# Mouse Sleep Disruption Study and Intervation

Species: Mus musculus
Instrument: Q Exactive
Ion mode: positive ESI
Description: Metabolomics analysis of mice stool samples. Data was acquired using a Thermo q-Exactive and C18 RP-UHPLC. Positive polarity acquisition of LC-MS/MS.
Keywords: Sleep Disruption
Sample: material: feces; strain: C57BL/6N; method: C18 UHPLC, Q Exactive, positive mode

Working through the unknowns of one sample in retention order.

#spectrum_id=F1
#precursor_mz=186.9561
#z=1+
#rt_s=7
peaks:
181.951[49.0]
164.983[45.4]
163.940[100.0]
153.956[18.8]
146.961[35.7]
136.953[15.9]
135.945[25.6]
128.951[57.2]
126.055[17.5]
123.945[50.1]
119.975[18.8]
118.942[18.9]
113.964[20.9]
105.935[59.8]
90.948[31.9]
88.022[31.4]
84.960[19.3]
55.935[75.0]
Reads as inorganic or metal-containing ion. Confidence 0.80.

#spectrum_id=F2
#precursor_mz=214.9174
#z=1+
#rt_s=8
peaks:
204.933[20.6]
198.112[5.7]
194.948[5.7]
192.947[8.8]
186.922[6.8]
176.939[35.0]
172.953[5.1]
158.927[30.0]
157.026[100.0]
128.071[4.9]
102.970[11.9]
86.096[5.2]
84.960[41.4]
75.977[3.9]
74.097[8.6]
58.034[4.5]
Reads as inorganic or metal-containing ion. Confidence 0.80.

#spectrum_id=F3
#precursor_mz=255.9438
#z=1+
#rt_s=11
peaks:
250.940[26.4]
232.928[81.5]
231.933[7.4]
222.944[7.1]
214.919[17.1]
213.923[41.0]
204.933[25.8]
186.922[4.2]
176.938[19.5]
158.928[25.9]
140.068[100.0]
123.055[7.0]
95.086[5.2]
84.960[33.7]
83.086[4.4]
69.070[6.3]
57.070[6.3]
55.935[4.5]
Reads as inorganic or metal-containing ion. Confidence 0.80.

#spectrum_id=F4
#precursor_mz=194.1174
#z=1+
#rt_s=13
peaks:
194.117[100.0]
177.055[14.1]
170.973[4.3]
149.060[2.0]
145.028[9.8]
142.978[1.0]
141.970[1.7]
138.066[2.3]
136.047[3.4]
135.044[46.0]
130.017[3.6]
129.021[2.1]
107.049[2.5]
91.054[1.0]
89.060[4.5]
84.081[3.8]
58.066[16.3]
Tentative composition C11H16NO2+. Confidence 0.79.
Fragment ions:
- 58.066 C3H8N+
- 84.081 C5H10N+
- 107.049 C7H7O+ loss of C4H9NO
- 135.044 C8H7O2+ loss of C3H9N
- 149.060 C9H9O2+ loss of C2H7N
- 194.117 C11H16NO2+ (precursor)
Possible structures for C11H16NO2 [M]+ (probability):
- (4-carboxyphenyl)methyl-trimethylazanium, C[N+](C)(C)Cc1ccc(C(=O)O)cc1 16%
- none of these 84%

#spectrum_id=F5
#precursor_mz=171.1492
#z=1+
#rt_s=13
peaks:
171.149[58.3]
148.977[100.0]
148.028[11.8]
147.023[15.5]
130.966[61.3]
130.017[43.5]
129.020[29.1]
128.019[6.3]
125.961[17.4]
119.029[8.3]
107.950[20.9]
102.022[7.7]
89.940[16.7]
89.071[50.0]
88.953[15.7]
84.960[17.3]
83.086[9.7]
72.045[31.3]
Tentative composition C9H19N2O+. Some main peaks are unassigned, so the spectrum may be mixed.

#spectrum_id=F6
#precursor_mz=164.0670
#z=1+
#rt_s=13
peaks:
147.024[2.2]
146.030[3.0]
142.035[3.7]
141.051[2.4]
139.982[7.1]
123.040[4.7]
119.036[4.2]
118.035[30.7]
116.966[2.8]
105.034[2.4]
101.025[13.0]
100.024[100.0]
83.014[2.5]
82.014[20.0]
Probably not a sample metabolite as such: magnesium adduct ion, MgC6H10N3O+. Confidence 0.87.

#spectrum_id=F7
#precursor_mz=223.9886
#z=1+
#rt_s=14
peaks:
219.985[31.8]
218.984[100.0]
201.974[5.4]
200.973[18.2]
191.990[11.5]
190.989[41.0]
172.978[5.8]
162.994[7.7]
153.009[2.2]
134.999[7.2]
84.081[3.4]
Reads as metal adduct ion. Confidence 0.58.

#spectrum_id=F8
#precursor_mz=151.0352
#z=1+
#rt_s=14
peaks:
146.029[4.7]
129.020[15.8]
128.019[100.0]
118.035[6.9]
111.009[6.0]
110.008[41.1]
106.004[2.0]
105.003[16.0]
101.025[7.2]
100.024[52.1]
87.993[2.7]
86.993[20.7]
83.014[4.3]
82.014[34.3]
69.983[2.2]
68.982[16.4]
Probably not a sample metabolite as such: magnesium adduct ion, MgC5H7N2O2+. Confidence 0.79.

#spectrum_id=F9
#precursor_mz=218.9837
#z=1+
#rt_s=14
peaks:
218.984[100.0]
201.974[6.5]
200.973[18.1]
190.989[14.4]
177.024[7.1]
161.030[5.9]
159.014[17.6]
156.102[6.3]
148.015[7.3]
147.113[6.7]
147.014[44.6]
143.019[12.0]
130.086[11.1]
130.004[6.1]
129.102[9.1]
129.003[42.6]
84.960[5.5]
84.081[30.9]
Tentative composition C7H4N2NaO3S+. This spectrum alone may not be enough to confirm it. Some main peaks are unassigned, so the spectrum may be mixed.

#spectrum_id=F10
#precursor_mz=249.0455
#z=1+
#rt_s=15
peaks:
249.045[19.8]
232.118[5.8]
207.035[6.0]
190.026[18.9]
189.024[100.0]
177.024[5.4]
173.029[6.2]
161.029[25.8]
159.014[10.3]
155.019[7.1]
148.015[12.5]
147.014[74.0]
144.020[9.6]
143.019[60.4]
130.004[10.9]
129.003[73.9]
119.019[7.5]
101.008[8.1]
Neutral losses: C2H4O2 to 189.024. Formula candidates: C6H9N4O7+ 0.21. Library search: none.

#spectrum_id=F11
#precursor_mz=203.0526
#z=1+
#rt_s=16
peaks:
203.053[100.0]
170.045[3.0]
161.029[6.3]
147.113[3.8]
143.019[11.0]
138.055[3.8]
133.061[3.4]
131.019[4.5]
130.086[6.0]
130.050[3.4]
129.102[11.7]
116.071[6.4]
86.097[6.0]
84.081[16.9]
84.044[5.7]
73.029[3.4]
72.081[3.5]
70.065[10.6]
Fragments with one fitting formula: 130.050 C5H8NO3+, 84.044 C4H6NO+, 73.029 C3H5O2+. Possible markers: 84.044 (glutamate or glutamine fragment). No formula scored well. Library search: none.

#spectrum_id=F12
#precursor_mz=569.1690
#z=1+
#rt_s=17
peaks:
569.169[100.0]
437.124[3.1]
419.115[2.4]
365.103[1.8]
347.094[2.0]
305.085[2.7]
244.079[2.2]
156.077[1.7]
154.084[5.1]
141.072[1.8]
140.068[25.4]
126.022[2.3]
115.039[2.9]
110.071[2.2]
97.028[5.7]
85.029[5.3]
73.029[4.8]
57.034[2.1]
The ion is C20H34NaO17+. This scan alone may not settle the call.

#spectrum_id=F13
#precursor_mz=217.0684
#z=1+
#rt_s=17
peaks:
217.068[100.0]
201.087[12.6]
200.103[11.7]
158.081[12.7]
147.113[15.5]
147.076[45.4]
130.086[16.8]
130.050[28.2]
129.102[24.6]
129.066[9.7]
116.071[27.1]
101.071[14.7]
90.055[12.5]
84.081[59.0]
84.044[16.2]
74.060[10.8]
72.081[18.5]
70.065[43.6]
Fragments with one fitting formula: 101.071 C4H9N2O+, 84.044 C4H6NO+, 74.060 C3H8NO+, 70.065 C4H8N+. Possible markers: 84.044 (glutamate or glutamine fragment), 70.065 (proline immonium). No formula scored well. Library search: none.

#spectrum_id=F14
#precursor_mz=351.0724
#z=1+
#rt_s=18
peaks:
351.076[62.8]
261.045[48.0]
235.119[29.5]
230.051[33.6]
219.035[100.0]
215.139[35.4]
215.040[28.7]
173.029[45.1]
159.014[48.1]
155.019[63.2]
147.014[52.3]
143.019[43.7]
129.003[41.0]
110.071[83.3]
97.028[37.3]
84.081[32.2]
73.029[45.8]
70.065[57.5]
Fragments with one fitting formula: 84.081 C5H10N+, 73.029 C3H5O2+, 70.065 C4H8N+. Possible markers: 84.081 (lysine or pipecolate immonium), 70.065 (proline immonium). Formula candidates: C11H21ClN2NaO5S+ 0.17. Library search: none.

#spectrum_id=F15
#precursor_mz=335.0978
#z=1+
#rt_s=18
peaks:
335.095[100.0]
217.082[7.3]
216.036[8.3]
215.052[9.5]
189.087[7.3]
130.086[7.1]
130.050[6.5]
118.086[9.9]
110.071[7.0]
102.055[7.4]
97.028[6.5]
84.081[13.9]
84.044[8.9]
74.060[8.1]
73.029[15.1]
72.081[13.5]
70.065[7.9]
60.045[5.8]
Fragments with one fitting formula: 130.050 C5H8NO3+, 118.086 C5H12NO2+, 102.055 C4H8NO2+, 84.081 C5H10N+, 84.044 C4H6NO+, 74.060 C3H8NO+, 73.029 C3H5O2+, 72.081 C4H10N+, 70.065 C4H8N+, 60.045 C2H6NO+. Possible markers: 84.081 (lysine or pipecolate immonium), 84.044 (glutamate or glutamine fragment), 70.065 (proline immonium). Formula candidates: C10H21N2NaO7P+ 0.32. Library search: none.

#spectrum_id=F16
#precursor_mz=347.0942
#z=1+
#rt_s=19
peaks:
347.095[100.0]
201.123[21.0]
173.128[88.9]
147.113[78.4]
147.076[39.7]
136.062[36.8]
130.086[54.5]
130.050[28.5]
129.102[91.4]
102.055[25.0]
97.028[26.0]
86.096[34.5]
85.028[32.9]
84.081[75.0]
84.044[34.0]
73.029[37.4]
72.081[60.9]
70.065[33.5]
Fragments with one fitting formula: 130.050 C5H8NO3+, 102.055 C4H8NO2+, 86.096 C5H12N+, 85.028 C4H5O2+, 84.081 C5H10N+, 84.044 C4H6NO+, 73.029 C3H5O2+, 72.081 C4H10N+, 70.065 C4H8N+. Possible markers: 86.096 (leucine or isoleucine immonium), 84.081 (lysine or pipecolate immonium), 84.044 (glutamate or glutamine fragment). No formula scored well. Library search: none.

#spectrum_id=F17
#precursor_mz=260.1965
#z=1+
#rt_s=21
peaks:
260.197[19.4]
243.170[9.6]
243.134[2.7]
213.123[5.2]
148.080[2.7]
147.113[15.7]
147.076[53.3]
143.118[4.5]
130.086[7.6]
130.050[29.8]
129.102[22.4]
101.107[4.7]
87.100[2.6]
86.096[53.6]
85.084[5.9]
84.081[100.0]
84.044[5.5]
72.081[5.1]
Likely H-Lys-Leu-OH, CC(C)CC(NC(=O)C(N)CCCCN)C(=O)O or a close isomer (C12H25N3O3, [M+H]+). Class: Carboxylic acids and derivatives. Confidence 0.75.
Fragment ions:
- 72.081 C4H10N+
- 84.044 C4H6NO+
- 84.081 C5H10N+
- 86.096 C5H12N+
- 101.107 C5H13N2+
- 129.102 C6H13N2O+
- 130.050 C5H8NO3+
- 130.086 C6H12NO2+
- 143.118 C7H15N2O+
- 147.076 C5H11N2O3+
- 147.113 C6H15N2O2+
- 243.170 C12H23N2O3+ loss of NH3
- 260.197 C12H26N3O3+ (precursor)
Possible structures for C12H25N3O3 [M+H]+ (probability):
- Lysyl-Isoleucine, CCC(C)C(NC(=O)C(N)CCCCN)C(=O)O 9%
- isoleucyl-lysine, CCC(C)C(N)C(=O)NC(CCCCN)C(=O)O 5%
- H-Lys-Leu-OH, CC(C)CC(NC(=O)C(N)CCCCN)C(=O)O 5%
- 6-amino-2-(2-aminohexanoylamino)hexanoic acid, CCCCC(N)C(=O)NC(CCCCN)C(=O)O 3%
- none of these 78%

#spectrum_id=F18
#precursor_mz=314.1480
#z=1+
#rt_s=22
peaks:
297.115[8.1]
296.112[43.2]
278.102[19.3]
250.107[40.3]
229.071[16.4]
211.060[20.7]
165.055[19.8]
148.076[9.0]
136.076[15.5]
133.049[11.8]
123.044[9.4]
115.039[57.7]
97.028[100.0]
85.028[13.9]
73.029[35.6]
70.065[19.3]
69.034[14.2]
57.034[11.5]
Fragments with one fitting formula: 115.039 C5H7O3+, 85.028 C4H5O2+, 73.029 C3H5O2+, 70.065 C4H8N+, 57.034 C3H5O+. Possible markers: 70.065 (proline immonium). No formula scored well. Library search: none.

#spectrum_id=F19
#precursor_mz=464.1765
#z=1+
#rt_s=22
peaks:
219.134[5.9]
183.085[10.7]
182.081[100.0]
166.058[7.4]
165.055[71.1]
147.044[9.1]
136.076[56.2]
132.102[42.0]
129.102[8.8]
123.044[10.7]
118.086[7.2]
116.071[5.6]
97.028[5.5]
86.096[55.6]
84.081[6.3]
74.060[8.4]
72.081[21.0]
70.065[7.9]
Tentative composition C19H30NO12+. This ion alone may not settle the call. Confidence 0.54.
Fragment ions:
- 70.065 C4H8N+
- 72.081 C4H10N+
- 74.060 C3H8NO+
- 84.081 C5H10N+
- 86.096 C5H12N+
- 97.028 C5H5O2+
- 116.071 C5H10NO2+
- 118.086 C5H12NO2+
- 123.044 C7H7O2+
- 132.102 C6H14NO2+
- 136.076 C8H10NO+
- 147.044 C9H7O2+
- 165.055 C9H9O3+
- 182.081 C9H12NO3+

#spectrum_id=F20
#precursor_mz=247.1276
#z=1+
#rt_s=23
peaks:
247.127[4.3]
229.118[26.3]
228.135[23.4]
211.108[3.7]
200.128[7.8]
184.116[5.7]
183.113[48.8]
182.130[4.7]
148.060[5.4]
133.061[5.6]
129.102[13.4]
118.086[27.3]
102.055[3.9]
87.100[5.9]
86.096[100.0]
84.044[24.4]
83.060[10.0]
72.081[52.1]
Likely formula C10H18N2O5 ([M+H]+, ion C10H19N2O5+). Class: Carboxylic acids and derivatives. Confidence 0.98.
Fragment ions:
- 72.081 C4H10N+
- 83.060 C4H7N2+
- 84.044 C4H6NO+
- 86.096 C5H12N+
- 118.086 C5H12NO2+
- 129.102 C6H13N2O+
- 133.061 C4H9N2O3+
- 148.060 C5H10NO4+ loss of C5H9NO
- 183.113 C9H15N2O2+ loss of CH2O2 + H2O
- 229.118 C10H17N2O4+ loss of H2O
- 247.127 C10H19N2O5+ (precursor)
Possible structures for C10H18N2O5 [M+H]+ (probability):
- Ile-Asp, CCC(C)C(N)C(=O)NC(CC(=O)O)C(=O)O 13%
- Leu-Asp, CC(C)CC(N)C(=O)NC(CC(=O)O)C(=O)O 11%
- Asp-Ile, CCC(C)C(NC(=O)C(N)CC(=O)O)C(=O)O 7%
- none of these 69%

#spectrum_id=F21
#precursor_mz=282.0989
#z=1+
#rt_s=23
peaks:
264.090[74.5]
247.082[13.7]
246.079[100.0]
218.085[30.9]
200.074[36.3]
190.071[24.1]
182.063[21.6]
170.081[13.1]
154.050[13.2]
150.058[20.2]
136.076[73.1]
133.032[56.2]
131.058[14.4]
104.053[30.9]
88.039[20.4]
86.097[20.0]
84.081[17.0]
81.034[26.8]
Likely formula C10H19NO6S ([M+H]+, ion C10H20NO6S+). Confidence 0.86.
Fragment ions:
- 81.034 C5H5O+
- 84.081 C5H10N+
- 86.097 C5H12N+
- 88.039 C3H6NO2+
- 104.053 C4H10NS+
- 133.032 C5H9O2S+
- 136.076 C8H10NO+
- 150.058 C5H12NO2S+
- 154.050 C7H8NO3+
- 170.081 C8H12NO3+
- 182.063 C9H12NOS+
- 190.071 C7H12NO5+ loss of C3H8OS
- 200.074 C9H14NO2S+ loss of CH6O4
- 218.085 C9H16NO3S+ loss of CH2O2 + H2O
- 246.079 C10H16NO4S+ loss of 2 H2O
- 264.090 C10H18NO5S+ loss of H2O
Possible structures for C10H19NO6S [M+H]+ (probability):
- CSCCC(NCC(=O)C(O)C(O)CO)C(=O)O 12%
- none of these 88%

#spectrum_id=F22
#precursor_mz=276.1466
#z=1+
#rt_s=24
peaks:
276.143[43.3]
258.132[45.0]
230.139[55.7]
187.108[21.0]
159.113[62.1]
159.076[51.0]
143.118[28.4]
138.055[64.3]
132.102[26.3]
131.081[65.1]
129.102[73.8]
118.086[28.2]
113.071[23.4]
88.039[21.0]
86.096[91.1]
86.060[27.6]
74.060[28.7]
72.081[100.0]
Fragments with one fitting formula: 118.086 C5H12NO2+, 113.071 C5H9N2O+, 88.039 C3H6NO2+, 86.096 C5H12N+, 86.060 C4H8NO+, 74.060 C3H8NO+, 72.081 C4H10N+. Possible markers: 86.096 (leucine or isoleucine immonium). No formula scored well. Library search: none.

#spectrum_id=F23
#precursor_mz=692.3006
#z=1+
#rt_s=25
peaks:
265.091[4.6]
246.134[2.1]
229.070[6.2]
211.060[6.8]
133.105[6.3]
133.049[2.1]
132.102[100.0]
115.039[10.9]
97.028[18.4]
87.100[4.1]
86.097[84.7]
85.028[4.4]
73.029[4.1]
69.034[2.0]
Fragments with one fitting formula: 115.039 C5H7O3+, 86.097 C5H12N+. Possible markers: 86.097 (leucine or isoleucine immonium). No formula scored well. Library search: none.

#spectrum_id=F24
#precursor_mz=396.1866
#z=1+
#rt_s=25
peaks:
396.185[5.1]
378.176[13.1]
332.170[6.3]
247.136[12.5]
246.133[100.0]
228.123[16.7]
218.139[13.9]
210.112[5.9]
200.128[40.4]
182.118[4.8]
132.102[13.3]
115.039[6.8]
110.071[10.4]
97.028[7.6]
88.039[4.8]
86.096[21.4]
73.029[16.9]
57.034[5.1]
Likely formula C16H29NO10 ([M+H]+, ion C16H30NO10+). Confidence 0.76.
Fragment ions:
- 57.034 C3H5O+
- 73.029 C3H5O2+
- 86.096 C5H12N+
- 88.039 C3H6NO2+
- 97.028 C5H5O2+
- 115.039 C5H7O3+
- 132.102 C6H14NO2+
- 182.118 C10H16NO2+
- 200.128 C10H18NO3+
- 210.112 C11H16NO3+
- 218.139 C10H20NO4+
- 228.123 C11H18NO4+
- 246.133 C11H20NO5+
- 332.170 C15H26NO7+ loss of CH2O2 + H2O
- 378.176 C16H28NO9+ loss of H2O
- 396.185 C16H30NO10+ (precursor)

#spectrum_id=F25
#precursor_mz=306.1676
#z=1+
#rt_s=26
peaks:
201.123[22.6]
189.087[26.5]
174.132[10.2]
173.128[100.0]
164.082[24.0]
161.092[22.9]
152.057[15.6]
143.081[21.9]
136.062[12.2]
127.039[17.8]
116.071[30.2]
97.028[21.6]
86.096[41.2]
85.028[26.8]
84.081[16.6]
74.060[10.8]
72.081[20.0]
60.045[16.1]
[M+H]+ of C12H23N3O6; a weak lead is Ser-Thr-Val, CC(C)C(NC(=O)C(NC(=O)C(N)CO)C(C)O)C(=O)O or something close to it. Confidence 0.51.
Fragment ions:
- 60.045 C2H6NO+
- 72.081 C4H10N+
- 74.060 C3H8NO+
- 84.081 C5H10N+
- 85.028 C4H5O2+
- 86.096 C5H12N+
- 97.028 C5H5O2+
- 116.071 C5H10NO2+
- 127.039 C6H7O3+
- 143.081 C6H11N2O2+
- 161.092 C6H13N2O3+
- 164.082 C8H10N3O+
- 173.128 C8H17N2O2+
- 189.087 C7H13N2O4+
- 201.123 C9H17N2O3+
Possible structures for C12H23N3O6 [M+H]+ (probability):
- Ser-Thr-Val, CC(C)C(NC(=O)C(NC(=O)C(N)CO)C(C)O)C(=O)O 36%
- none of these 64%
